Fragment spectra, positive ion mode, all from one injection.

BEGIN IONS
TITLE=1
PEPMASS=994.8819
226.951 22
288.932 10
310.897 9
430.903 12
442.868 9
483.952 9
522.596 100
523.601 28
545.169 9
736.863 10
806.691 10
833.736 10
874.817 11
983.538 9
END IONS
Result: Ion formula probably C64H116NO6+. Much of the strong signal is not assigned to this ion. Retention time: 608 s.

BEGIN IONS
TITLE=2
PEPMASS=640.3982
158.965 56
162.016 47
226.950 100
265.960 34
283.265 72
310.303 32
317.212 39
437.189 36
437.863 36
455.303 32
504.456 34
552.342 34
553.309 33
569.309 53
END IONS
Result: Ion formula probably C36H56NaO8+. The selected precursor is its M+1 isotope peak. Retention time: 663 s.

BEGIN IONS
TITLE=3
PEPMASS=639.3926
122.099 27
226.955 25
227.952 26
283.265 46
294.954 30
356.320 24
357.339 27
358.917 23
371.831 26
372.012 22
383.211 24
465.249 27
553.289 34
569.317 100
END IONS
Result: Ion formula probably C36H56NaO8+. A better scan would help confirm this. Retention time: 670 s.

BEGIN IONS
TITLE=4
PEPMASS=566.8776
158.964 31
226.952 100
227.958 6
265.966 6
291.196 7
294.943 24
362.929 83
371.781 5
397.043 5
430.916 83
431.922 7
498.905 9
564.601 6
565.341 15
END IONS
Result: Likely inorganic or metal-containing ion. Retention time: 732 s.

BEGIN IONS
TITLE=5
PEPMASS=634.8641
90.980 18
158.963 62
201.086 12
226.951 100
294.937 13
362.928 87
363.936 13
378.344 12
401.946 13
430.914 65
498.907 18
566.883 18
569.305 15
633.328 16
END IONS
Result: Likely inorganic or metal-containing ion. A better scan would help confirm this. Retention time: 743 s.

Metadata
Species: Cyanobacteria
Acquired on: maXis
Preparation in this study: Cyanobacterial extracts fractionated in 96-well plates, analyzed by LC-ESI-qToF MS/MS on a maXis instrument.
Sample: method: LC-ESI-qToF MS/MS, maXis
Dataset: Cyanobacteria
